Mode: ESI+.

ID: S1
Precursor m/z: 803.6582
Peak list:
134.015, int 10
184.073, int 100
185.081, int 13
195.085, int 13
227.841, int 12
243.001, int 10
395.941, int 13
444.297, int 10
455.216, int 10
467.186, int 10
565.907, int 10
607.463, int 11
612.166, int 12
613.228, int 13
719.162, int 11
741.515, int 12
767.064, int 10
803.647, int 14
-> Tentative composition C45H92N2O7P+. It comes off at 7.0 min.
Peaks: 185.081: C9H13O4+; 607.463: C33H68O7P+ (loss of C12H24N2)

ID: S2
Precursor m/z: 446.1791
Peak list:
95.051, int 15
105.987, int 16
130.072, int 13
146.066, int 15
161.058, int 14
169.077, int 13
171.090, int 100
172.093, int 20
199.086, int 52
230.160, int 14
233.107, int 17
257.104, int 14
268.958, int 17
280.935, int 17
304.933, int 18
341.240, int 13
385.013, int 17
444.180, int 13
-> [M+H]+ of C24H23N5O4; best candidate, uncertain: Fumiquinazoline a, CC1NC2N(C1=O)c1ccccc1C2(O)CC1C(O)=NC(C)c2nc3ccccc3c(=O)n21. It comes off at 4.7 min.
Candidates for C24H23N5O4 [M+H]+, with the chance of each: Fumiquinazoline a, CC1NC2N(C1=O)c1ccccc1C2(O)CC1C(O)=NC(C)c2nc3ccccc3c(=O)n21, p=52%; not listed, p=48%
Peaks: 161.058: C10H9O2+; 171.090: C11H11N2+; 199.086: C12H11N2O+; 233.107: C16H13N2+

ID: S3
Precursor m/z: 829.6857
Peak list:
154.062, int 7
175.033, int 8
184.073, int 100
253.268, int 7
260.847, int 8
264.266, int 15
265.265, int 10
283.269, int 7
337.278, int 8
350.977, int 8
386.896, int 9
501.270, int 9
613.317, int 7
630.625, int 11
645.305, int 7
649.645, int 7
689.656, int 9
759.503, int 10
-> Tentative composition C47H94N2O7P+. This scan alone may not settle the call. It comes off at 7.1 min.
Peaks: 154.062: C4H13NO3P+; 264.266: C18H34N+; 265.265: C17H33N2+

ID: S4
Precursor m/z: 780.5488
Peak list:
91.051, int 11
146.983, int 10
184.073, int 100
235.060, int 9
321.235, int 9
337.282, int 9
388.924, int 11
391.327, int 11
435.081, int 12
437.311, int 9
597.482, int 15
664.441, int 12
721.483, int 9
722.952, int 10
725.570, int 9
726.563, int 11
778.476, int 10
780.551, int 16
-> Tentatively the lipid PC 36:5 (C44H79NO8P, [M]+). It comes off at 7.6 min.
Peaks: 146.983: C4H4O4P+; 235.060: C12H11O5+; 664.441: C41H63NO4P+ (loss of C3H16O4); 721.483: C41H70O8P+ (loss of C3H9N); 780.551: C44H79NO8P+ (precursor)

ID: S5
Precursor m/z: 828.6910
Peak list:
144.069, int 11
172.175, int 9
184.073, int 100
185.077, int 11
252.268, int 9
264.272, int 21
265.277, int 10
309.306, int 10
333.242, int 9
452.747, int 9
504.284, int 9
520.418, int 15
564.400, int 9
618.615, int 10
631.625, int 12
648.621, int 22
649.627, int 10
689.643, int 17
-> Neutral losses: C6H12O6 to 648.621. It comes off at 7.6 min.

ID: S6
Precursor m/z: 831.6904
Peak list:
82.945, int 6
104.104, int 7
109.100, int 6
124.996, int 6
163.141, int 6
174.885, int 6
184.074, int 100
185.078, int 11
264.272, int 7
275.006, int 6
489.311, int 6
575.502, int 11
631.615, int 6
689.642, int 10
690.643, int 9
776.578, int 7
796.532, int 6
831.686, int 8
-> Tentatively the lipid SM 42:1;O3 (C47H95N2O7P, [M+H]+). This scan alone may not settle the call. It comes off at 7.5 min.
Peaks: 109.100: C8H13+; 831.686: C47H96N2O7P+ (precursor)

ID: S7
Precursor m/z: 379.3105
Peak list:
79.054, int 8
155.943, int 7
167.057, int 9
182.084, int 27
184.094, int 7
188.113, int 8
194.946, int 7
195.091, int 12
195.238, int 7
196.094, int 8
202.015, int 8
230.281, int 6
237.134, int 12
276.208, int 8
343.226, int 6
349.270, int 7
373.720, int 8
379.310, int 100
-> Tentative composition C24H40N2Na+. This scan alone may not settle the call. It comes off at 7.9 min.

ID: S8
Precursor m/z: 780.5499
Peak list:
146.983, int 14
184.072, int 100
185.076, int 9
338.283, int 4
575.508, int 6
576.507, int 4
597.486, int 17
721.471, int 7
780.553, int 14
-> Tentative composition C42H80NNaO8P+. It comes off at 8.5 min.
Peaks: 146.983: C4H4O4P+; 721.471: C39H71NaO8P+ (loss of C3H9N); 780.553: C42H80NNaO8P+ (precursor)

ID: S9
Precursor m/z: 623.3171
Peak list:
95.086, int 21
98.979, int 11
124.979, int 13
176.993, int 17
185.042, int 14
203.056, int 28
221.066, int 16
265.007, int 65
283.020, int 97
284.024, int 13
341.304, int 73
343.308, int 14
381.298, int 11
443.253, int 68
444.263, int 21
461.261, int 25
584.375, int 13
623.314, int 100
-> Tentatively the lipid LPI 18:0 (C27H53O12P, [M+Na]+). It comes off at 7.0 min.
Peaks: 95.086: C7H11+; 185.042: C6H10NaO5+; 203.056: C8H11O6+; 221.066: C8H13O7+; 265.007: C6H11NaO8P+; 341.304: C21H41O3+; 443.253: C21H41NaO6P+ (loss of C6H12O6); 461.261: C21H43NaO7P+ (loss of C6H10O5); 623.314: C27H53NaO12P+ (precursor)

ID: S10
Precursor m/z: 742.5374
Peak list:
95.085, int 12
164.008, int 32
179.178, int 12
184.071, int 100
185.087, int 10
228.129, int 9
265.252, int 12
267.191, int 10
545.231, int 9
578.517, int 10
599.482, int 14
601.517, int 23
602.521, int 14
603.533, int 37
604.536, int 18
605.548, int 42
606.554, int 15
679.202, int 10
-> Tentative composition C41H77NO8P+. Class: Glycerophospholipids. It comes off at 8.3 min.
Peaks: 95.085: C7H11+; 179.178: C13H23+; 265.252: C18H33O+; 601.517: C39H69O4+ (loss of C2H8NO4P); 602.521: C35H73NO4P+ (loss of C6H4O4); 603.533: C39H71O4+ (loss of C2H6NO4P); 605.548: C39H73O4+ (loss of C2H4NO4P)

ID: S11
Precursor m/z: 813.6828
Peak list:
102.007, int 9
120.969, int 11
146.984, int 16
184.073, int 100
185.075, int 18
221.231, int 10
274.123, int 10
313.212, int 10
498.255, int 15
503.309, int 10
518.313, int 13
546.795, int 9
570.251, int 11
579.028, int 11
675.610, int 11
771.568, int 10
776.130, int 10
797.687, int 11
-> Tentative composition C47H94N2O6P+. Class: Sphingolipids. It comes off at 6.5 min.
Peaks: 120.969: C2H2O4P+; 146.984: C4H4O4P+; 675.610: C39H84N2O4P+ (loss of C8H10O2)

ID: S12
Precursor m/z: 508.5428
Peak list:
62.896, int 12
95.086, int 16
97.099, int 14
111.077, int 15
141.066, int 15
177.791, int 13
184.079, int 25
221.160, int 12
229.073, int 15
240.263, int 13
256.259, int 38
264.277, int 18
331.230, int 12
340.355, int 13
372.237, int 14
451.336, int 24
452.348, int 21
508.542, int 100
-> Tentative composition C34H70NO+. This scan alone may not settle the call. Much of the strong signal is not assigned to this ion. It comes off at 8.4 min.

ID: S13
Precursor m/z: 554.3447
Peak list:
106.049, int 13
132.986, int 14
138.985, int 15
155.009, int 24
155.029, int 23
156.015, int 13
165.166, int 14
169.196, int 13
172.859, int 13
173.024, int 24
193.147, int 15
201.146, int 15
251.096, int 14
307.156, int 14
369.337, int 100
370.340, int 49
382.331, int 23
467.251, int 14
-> Tentatively the lipid LPS 20:0 (C26H52NO9P, [M+H]+). It comes off at 7.9 min.
Peaks: 106.049: C3H8NO3+; 155.009: C3H8O5P+; 369.337: C23H45O3+ (loss of C3H8NO6P); 382.331: C23H44NO3+ (loss of C3H9O6P)

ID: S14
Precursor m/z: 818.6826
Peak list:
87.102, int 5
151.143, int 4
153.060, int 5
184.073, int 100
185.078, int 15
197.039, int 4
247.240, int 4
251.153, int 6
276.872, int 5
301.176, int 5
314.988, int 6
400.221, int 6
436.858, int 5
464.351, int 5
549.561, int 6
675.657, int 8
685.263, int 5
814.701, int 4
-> Tentative composition C46H94N2O7P+. What was isolated is the M+1 isotope of that ion. It comes off at 7.4 min.

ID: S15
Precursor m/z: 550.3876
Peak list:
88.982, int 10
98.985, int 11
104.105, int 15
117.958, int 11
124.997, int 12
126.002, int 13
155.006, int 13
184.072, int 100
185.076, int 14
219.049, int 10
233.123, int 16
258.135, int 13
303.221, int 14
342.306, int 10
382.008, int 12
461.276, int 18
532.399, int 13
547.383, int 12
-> Tentative composition C28H57NO7P+. It comes off at 7.5 min.

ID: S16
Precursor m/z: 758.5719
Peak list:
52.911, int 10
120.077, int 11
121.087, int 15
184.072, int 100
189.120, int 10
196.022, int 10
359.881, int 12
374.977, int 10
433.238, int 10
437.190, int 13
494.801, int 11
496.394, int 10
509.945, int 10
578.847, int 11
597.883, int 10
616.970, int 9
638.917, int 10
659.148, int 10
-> Likely the lipid PC 34:2 (C42H80NO8P, [M+H]+). It comes off at 6.3 min.
Peaks: 196.022: C8H6NO5+; 496.394: C29H54NO5+

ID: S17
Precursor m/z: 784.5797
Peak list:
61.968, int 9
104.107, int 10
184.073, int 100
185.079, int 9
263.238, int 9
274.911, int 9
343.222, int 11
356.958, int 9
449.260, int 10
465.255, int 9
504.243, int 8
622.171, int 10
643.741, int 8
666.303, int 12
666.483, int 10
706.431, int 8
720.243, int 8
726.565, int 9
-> C44H83NO8P+; most likely C44H82NO8P as [M+H]+. No structure assigned. Class: Glycerophospholipids. This scan alone may not settle the call. It comes off at 7.1 min.
Peaks: 104.107: C5H14NO+; 263.238: C18H31O+; 343.222: C15H36O6P+; 666.483: C38H69NO6P+ (loss of C6H14O2)

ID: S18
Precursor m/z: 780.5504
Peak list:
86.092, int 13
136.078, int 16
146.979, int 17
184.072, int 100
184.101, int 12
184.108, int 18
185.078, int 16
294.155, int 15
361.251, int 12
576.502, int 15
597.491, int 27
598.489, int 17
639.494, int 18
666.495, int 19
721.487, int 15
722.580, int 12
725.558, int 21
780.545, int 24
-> Likely the lipid PC 36:5 (C44H78NO8P, [M+H]+). It comes off at 8.0 min.
Peaks: 184.108: C6H19NO3P+; 598.489: C35H69NO4P+ (loss of C9H10O4); 780.545: C44H79NO8P+ (precursor)

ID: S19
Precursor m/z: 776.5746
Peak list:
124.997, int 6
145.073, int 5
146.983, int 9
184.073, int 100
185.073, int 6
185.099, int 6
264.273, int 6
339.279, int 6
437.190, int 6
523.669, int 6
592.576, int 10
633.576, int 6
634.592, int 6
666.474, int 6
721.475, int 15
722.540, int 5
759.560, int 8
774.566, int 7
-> Tentatively the lipid PC 34:1;O (C42H82NO9P, [M+H]+). This scan alone may not settle the call. It comes off at 8.0 min.
Peaks: 146.983: C4H4O4P+; 437.190: C19H34O9P+; 666.474: C34H69NO9P+ (loss of C8H14); 722.540: C42H77NO6P+ (loss of 3 H2O)

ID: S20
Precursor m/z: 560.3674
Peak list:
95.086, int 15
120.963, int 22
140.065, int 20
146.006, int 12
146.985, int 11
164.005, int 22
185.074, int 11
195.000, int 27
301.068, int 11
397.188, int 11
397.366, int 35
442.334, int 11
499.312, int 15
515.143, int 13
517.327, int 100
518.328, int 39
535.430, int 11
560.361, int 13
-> Tentatively the lipid LPE 22:0 (C27H56NO7P, [M+Na]+). It comes off at 8.8 min.
Peaks: 95.086: C7H11+; 146.985: C4H4O4P+; 397.366: C25H49O3+ (loss of C2H7NNaO4P); 499.312: C25H49NaO6P+ (loss of C2H7NO); 517.327: C25H51NaO7P+ (loss of C2H5N); 560.361: C27H56NNaO7P+ (precursor)

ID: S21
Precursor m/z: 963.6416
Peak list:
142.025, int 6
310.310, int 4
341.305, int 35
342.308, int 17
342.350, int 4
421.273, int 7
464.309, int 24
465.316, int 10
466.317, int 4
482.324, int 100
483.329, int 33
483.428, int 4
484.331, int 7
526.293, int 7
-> Tentative composition C46H97N2O14P2+. This scan alone may not settle the call. It comes off at 7.2 min.
Peaks: 142.025: C2H9NO4P+; 310.310: C20H40NO+

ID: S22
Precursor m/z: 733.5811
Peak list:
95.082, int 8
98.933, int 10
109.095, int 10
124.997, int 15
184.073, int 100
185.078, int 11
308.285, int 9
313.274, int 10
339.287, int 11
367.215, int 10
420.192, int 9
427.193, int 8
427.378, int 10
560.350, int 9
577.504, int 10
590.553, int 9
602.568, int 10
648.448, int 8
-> Tentatively the lipid PC O-32:2 (C40H78NO7P, [M+NH4]+). This scan alone may not settle the call. It comes off at 7.7 min.
Peaks: 124.997: C4HN2O3+; 339.287: C21H39O3+

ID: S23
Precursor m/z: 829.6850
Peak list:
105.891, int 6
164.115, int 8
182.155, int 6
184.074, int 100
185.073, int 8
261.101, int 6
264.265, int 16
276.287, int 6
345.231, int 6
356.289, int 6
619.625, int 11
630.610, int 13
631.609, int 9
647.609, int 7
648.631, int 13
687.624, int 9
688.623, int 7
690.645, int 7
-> Tentative composition C47H94N2O7P+. This scan alone may not settle the call. It comes off at 7.5 min.
Peaks: 182.155: C11H20NO+; 688.623: C44H82NO4+ (loss of C3H12NO3P); 690.645: C41H89NO4P+ (loss of C6H5NO3)

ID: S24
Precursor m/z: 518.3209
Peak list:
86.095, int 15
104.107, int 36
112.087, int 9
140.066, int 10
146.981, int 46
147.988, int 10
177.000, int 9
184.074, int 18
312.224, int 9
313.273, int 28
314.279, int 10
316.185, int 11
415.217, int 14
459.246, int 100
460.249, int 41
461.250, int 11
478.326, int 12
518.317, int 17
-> Likely the lipid LPC 16:0 (C24H50NO7P, [M+Na]+). It comes off at 6.7 min.
Peaks: 86.095: C5H12N+; 104.107: C5H14NO+; 146.981: C2H5NaO4P+; 313.273: C19H37O3+; 415.217: C19H37NaO6P+ (loss of C5H13NO); 459.246: C21H41NaO7P+ (loss of C3H9N); 518.317: C24H50NNaO7P+ (precursor)

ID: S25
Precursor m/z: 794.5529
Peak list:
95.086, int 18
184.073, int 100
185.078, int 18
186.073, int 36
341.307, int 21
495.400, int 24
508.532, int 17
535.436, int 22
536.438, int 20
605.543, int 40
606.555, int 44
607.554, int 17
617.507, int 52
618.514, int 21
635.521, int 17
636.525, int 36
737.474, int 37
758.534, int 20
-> Neutral losses: 2 H2O to 758.534. By mass alone: 95.086 C7H11+. It comes off at 8.4 min.

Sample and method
Source given for the study: Homo sapiens
MS platform: maXis
Preparation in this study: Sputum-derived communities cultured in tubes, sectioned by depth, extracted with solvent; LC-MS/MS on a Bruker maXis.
Material: sputum culture section
Treatment: tobramycin
Data set: 3D WinCF Tubes
